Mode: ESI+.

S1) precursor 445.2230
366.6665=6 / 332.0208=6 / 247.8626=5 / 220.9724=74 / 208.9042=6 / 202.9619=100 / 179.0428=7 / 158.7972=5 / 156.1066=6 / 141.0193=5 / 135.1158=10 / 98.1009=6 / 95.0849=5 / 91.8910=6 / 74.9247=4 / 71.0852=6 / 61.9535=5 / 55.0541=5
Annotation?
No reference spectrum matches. No formula scored well. Small ions: 95.0849 C7H11+, 71.0852 C5H11+. Eluted at 20.6 min.

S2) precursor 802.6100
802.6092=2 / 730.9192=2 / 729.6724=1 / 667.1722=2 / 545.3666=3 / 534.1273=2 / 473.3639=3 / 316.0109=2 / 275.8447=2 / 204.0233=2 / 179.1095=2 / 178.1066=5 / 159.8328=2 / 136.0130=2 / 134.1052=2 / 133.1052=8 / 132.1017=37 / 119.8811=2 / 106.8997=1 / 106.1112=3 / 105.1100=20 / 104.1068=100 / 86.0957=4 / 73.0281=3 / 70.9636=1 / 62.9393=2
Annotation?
Best ion formula, uncertain: C48H82NO8+. Eluted at 21.1 min.

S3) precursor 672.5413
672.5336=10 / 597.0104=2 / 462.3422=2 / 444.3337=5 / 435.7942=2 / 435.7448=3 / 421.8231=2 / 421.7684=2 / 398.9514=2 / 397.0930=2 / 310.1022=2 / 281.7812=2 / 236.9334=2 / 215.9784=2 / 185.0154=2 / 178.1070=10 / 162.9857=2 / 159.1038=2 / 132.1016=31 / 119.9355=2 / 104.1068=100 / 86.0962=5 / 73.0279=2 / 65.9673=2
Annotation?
C38H74NO8+; most likely C38H73NO8 as [M+H]+. No structure assigned. Class: Glycerolipids. Eluted at 20.7 min.
Peak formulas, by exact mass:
m/z 86.0962 C5H12N+
m/z 104.1068 C5H14NO+
m/z 132.1016 C6H14NO2+
m/z 178.1070 C7H16NO4+
m/z 672.5336 C38H74NO8+ (precursor)

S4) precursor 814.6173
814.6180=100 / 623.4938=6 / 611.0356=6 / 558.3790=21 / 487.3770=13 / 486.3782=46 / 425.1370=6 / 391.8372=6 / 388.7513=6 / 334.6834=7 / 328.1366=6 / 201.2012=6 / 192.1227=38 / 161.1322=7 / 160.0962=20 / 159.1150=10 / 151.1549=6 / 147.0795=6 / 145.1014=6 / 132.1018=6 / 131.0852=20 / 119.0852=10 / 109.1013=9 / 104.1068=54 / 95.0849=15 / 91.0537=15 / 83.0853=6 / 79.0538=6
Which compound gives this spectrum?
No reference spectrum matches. No formula scored well. Small ions: 161.1322 C12H17+, 160.0962 C7H14NO3+, 145.1014 C11H13+, 132.1018 C6H14NO2+, 131.0852 C10H11+, 119.0852 C9H11+, 109.1013 C8H13+, 104.1068 C5H14NO+, 95.0849 C7H11+, 91.0537 C7H7+, 83.0853 C6H11+, 79.0538 C6H7+. Often a marker: 104.1068 (choline), 91.0537 (benzyl or tropylium); isomers are possible. Eluted at 21.2 min.

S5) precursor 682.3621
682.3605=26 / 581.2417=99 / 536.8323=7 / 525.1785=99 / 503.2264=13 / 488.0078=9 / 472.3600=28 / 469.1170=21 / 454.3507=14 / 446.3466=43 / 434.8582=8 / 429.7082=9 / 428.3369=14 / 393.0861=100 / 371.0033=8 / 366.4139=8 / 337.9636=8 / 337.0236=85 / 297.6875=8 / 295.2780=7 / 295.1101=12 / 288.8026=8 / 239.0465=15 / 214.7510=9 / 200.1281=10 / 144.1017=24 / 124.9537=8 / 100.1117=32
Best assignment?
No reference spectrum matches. No formula scored well. Small ions: 144.1017 C7H14NO2+, 100.1117 C6H14N+. Eluted at 20.9 min.

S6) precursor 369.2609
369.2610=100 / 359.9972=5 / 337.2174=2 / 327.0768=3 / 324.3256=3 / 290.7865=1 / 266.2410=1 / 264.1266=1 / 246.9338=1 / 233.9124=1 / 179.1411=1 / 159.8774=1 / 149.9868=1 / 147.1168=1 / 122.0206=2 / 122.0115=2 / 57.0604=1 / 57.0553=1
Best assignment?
Best ion formula, uncertain: C19H38NaO5+. Another ion of the same compound would help confirm this. Eluted at 20.8 min.

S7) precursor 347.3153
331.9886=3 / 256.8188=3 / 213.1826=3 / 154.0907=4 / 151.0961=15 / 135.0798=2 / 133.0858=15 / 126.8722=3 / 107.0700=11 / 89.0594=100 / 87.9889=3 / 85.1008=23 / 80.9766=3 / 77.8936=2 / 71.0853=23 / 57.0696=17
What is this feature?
[M+H]+ of C20H42O4; a weak lead is 2-[2-(2-tetradecoxyethoxy)ethoxy]ethanol, CCCCCCCCCCCCCCOCCOCCOCCO or something close to it. Class: Organooxygen compounds. Eluted at 21.0 min.
Peak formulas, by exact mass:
m/z 57.0696 C4H9+
m/z 71.0853 C5H11+
m/z 85.1008 C6H13+
m/z 107.0700 C4H11O3+
m/z 151.0961 C6H15O4+
Structure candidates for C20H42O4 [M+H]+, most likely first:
0.44 2-[2-(2-tetradecoxyethoxy)ethoxy]ethanol, CCCCCCCCCCCCCCOCCOCCOCCO
0.56 other

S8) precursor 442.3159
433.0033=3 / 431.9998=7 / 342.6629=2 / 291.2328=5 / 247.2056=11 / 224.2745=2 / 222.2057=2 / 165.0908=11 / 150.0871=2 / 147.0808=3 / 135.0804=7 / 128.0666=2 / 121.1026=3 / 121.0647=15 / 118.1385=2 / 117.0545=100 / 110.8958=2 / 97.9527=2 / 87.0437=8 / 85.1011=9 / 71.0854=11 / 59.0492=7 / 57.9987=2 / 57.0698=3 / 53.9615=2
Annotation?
[M+NH4]+ of C24H40O6; a weak lead is CCCCCCCCCc1ccc(OCCOCCOCCOCC(=O)OC)cc1 or something close to it. Class: Phenol ethers. Eluted at 20.4 min.
Peak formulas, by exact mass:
m/z 59.0492 C3H7O+
m/z 71.0854 C5H11+
m/z 85.1011 C6H13+
m/z 87.0437 C4H7O2+
m/z 117.0545 C5H9O3+
m/z 121.0647 C8H9O+
m/z 135.0804 C9H11O+
m/z 165.0908 C10H13O2+
m/z 247.2056 C17H27O+
Structure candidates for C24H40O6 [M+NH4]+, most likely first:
0.43 CCCCCCCCCc1ccc(OCCOCCOCCOCC(=O)OC)cc1
0.04 CCCCCCC(C)(C)c1ccc(OCCOCCOCCOCC(=O)OC)cc1 (in silico)
0.53 other

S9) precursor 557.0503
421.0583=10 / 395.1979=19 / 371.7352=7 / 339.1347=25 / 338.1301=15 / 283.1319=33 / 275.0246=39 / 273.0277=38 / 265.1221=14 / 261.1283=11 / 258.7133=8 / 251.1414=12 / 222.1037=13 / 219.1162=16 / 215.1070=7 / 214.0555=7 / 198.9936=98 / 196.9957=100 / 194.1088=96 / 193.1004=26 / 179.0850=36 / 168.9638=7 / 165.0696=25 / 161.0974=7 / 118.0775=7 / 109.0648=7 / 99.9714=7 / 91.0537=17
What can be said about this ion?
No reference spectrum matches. No formula scored well. Small ions: 109.0648 C7H9O+, 91.0537 C7H7+. Often a marker: 91.0537 (benzyl or tropylium); isomers are possible. Eluted at 21.2 min.

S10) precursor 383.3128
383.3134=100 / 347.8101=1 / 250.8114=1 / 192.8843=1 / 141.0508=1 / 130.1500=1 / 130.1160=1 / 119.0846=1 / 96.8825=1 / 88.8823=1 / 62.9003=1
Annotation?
Best ion formula, uncertain: C21H44NaO4+. Another ion of the same compound would help confirm this. Eluted at 21.4 min.

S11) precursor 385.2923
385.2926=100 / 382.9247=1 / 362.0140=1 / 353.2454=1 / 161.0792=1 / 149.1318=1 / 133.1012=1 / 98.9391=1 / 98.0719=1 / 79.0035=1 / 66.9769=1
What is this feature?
Composition C20H42NaO5+; not identified further. Another ion of the same compound would help confirm this. Eluted at 20.5 min.

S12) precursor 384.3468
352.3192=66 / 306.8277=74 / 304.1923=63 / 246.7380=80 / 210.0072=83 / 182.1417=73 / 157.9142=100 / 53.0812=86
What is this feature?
C23H46NO3+; most likely C23H45NO3 as [M+H]+. No structure assigned. Eluted at 21.3 min.

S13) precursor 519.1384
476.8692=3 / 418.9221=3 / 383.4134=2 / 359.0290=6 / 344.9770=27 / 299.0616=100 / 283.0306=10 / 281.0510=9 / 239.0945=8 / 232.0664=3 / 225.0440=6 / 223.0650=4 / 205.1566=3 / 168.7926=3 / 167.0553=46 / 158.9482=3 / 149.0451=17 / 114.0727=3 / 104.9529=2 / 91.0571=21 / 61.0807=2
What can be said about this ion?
Likely siloxane background ion. Eluted at 21.1 min.

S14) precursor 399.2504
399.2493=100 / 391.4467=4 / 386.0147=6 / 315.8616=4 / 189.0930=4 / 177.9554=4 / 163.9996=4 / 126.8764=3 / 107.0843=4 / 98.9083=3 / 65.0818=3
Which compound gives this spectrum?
Composition C23H36NaO4+; not identified further. Another ion of the same compound would help confirm this. Eluted at 21.5 min.

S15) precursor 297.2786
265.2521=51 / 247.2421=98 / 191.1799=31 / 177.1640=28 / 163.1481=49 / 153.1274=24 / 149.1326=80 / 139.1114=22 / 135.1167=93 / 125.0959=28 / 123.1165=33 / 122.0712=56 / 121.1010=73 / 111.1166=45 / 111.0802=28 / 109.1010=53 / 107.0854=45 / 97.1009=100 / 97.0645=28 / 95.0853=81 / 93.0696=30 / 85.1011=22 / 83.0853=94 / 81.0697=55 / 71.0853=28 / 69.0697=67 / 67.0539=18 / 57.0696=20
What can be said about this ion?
Tentatively the lipid FA 18:1 methyl ester (C19H36O2, [M+H]+). Eluted at 20.8 min.
Peak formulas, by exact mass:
m/z 57.0696 C4H9+
m/z 67.0539 C5H7+
m/z 69.0697 C5H9+
m/z 71.0853 C5H11+
m/z 81.0697 C6H9+
m/z 83.0853 C6H11+
m/z 85.1011 C6H13+
m/z 93.0696 C7H9+
m/z 95.0853 C7H11+
m/z 97.0645 C6H9O+
m/z 97.1009 C7H13+
m/z 107.0854 C8H11+
m/z 109.1010 C8H13+
m/z 111.0802 C7H11O+
m/z 111.1166 C8H15+
m/z 121.1010 C9H13+
m/z 123.1165 C9H15+
m/z 125.0959 C8H13O+
m/z 135.1167 C10H15+
m/z 139.1114 C9H15O+
m/z 149.1326 C11H17+
m/z 153.1274 C10H17O+
m/z 163.1481 C12H19+
m/z 247.2421 C18H31+ (CH6O2 lost)
m/z 265.2521 C18H33O+ (CH4O lost)

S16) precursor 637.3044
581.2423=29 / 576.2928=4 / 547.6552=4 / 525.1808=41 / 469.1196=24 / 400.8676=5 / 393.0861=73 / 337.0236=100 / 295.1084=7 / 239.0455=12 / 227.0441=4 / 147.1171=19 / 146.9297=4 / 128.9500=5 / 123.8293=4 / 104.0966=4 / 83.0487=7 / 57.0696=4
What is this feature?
Tentatively CC(C)(C)c1ccc(OP2(=O)OCC3(CO2)COP(=O)(Oc2ccc(C(C)(C)C)cc2C(C)(C)C)OC3)c(C(C)(C)C)c1 (C33H50O8P2, [M+H]+). Eluted at 20.9 min.
Peak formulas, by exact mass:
m/z 83.0487 C5H7O+
m/z 147.1171 C11H15+
m/z 239.0455 C11H12O4P+
m/z 295.1084 C15H20O4P+
m/z 337.0236 C11H15O8P2+
m/z 393.0861 C15H23O8P2+
m/z 525.1808 C25H35O8P2+
m/z 581.2423 C29H43O8P2+ (C4H8 lost)
Structure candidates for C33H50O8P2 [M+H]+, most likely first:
0.64 CC(C)(C)c1ccc(OP2(=O)OCC3(CO2)COP(=O)(Oc2ccc(C(C)(C)C)cc2C(C)(C)C)OC3)c(C(C)(C)C)c1
0.36 other

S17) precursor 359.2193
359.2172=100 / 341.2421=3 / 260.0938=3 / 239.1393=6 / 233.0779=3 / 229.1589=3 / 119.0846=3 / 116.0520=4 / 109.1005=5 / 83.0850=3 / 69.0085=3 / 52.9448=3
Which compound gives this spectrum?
Best ion formula, uncertain: C20H32NaO4+. Eluted at 20.5 min.
Peak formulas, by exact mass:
m/z 83.0850 C6H11+
m/z 109.1005 C8H13+
m/z 119.0846 C9H11+
m/z 229.1589 C16H21O+
m/z 233.0779 C11H14NaO4+
m/z 239.1393 C15H20NaO+
m/z 359.2172 C20H32NaO4+ (precursor)
Structure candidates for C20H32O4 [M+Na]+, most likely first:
0.20 Dihydroflexibilide, CC1=CCCC(C)(O)C2CC(CCC3(C)OC3CC1)C(C)C(=O)O2
0.04 CC1CCC2C(=O)C3OC3(C)CCC3OC3(C)CCC1(C)C2CO
0.76 other

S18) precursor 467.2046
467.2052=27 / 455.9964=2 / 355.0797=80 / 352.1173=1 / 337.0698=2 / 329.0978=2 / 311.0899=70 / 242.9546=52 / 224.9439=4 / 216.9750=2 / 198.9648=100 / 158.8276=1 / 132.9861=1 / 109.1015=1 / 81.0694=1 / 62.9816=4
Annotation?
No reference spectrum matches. Ranked ion formulas (unconfirmed): C19H35N2O9S+, score 0.20. Eluted at 20.6 min.

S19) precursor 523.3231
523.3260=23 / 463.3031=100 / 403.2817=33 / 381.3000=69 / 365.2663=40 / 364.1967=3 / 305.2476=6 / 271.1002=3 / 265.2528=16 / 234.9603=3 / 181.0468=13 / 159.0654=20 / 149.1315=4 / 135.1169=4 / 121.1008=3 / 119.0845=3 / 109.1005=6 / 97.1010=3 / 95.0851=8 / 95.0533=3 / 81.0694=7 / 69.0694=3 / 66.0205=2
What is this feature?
C27H48NaO8+; most likely C27H48O8 as [M+Na]+. No structure assigned. Eluted at 21.4 min.
Peak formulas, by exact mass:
m/z 81.0694 C6H9+
m/z 95.0851 C7H11+
m/z 109.1005 C8H13+
m/z 149.1315 C11H17+
m/z 159.0654 C7H11O4+
m/z 181.0468 C7H10NaO4+
m/z 265.2528 C18H33O+
m/z 305.2476 C20H33O2+
m/z 365.2663 C20H38NaO4+
m/z 381.3000 C23H41O4+
m/z 403.2817 C23H40NaO4+
m/z 463.3031 C25H44NaO6+ (C2H4O2 lost)
m/z 523.3260 C27H48NaO8+ (precursor)
Structure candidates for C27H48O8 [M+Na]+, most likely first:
0.30 2,3-diacetyloxypropyl 12-acetyloxyoctadecanoate, CCCCCCC(CCCCCCCCCCC(=O)OCC(COC(C)=O)OC(C)=O)OC(C)=O
0.13 1,3-diacetyloxypropan-2-yl 12-acetyloxyoctadecanoate, CCCCCCC(CCCCCCCCCCC(=O)OC(COC(C)=O)COC(C)=O)OC(C)=O
0.10 CCCCCCCC(CCCCCCCCCC(=O)OCC(COC(C)=O)OC(C)=O)OC(C)=O
0.05 2,3-diacetyloxypropyl 10-acetyloxyoctadecanoate, CCCCCCCCC(CCCCCCCCC(=O)OCC(COC(C)=O)OC(C)=O)OC(C)=O
0.04 2,3-diacetyloxypropyl 3-acetyloxyoctadecanoate, CCCCCCCCCCCCCCCC(CC(=O)OCC(COC(C)=O)OC(C)=O)OC(C)=O
0.38 other

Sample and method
Source given for the study: environmental samples
Acquired on: Q Exactive
Study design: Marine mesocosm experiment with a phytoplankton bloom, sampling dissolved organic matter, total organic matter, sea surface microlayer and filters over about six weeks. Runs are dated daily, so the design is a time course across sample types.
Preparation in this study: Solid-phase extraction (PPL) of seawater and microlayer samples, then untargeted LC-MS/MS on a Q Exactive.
Extract: solid-phase extraction (PPL)
Setting: seaspray mesocosm
Material: dissolved organic matter
Dataset: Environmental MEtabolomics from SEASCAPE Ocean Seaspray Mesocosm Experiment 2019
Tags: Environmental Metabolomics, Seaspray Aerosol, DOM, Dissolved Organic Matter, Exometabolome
